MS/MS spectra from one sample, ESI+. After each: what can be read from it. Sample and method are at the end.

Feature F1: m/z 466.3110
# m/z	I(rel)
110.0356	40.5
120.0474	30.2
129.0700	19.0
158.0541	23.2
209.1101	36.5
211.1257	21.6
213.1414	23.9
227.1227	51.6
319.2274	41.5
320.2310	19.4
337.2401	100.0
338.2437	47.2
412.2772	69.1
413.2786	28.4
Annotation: Precursor loses 3 H2O to 412.2772. No confident formula. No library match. Elutes at 3.9 min.

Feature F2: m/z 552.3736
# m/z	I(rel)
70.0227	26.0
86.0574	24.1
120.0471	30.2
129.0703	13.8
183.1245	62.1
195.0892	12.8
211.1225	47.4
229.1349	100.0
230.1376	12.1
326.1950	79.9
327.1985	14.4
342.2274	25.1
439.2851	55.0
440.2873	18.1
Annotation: No confident formula. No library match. Elutes at 3.3 min.

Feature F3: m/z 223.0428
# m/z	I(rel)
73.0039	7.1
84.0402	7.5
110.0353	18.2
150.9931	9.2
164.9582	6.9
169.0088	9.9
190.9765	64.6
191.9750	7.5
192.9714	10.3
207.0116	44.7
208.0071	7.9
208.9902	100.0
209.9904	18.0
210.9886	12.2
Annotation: Likely inorganic or metal-containing ion. This scan alone may not settle the call. Elutes at 4.0 min.

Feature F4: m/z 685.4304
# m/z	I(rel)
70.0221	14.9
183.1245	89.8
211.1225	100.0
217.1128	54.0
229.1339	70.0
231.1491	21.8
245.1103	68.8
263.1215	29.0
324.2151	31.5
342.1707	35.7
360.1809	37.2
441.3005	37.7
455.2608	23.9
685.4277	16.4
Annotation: No confident formula. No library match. Elutes at 3.5 min.

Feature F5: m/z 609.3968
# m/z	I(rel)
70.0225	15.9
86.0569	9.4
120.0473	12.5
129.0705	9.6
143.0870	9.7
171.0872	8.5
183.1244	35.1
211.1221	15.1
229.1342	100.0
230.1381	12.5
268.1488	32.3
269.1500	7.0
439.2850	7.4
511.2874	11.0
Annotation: Small ions: 171.0872 C6H11N4O2+. No confident formula. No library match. Elutes at 3.4 min.

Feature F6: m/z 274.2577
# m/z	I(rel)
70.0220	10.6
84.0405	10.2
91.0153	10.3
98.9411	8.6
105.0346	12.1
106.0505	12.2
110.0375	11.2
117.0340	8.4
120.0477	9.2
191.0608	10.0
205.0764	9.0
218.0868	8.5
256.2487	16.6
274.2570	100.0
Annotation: No confident formula. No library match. Elutes at 4.3 min.

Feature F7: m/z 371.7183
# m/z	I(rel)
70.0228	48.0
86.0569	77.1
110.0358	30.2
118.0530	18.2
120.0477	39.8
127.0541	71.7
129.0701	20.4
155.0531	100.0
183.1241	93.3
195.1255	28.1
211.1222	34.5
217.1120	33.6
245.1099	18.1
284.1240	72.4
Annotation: Small ions: 127.0541 C10H7+. No confident formula. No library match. Elutes at 3.5 min.

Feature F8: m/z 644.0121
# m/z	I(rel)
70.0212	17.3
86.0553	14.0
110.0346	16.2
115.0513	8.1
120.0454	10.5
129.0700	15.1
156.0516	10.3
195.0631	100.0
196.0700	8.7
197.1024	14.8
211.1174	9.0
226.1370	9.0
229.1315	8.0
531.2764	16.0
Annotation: Small ions: 110.0346 C4H4N3O+. No confident formula. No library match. Elutes at 4.1 min.

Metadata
Species: Paenibacillus
Instrument: impact HD
Time: 96 h
Medium: Nutrient Broth
Material: bacterial culture extract
Title: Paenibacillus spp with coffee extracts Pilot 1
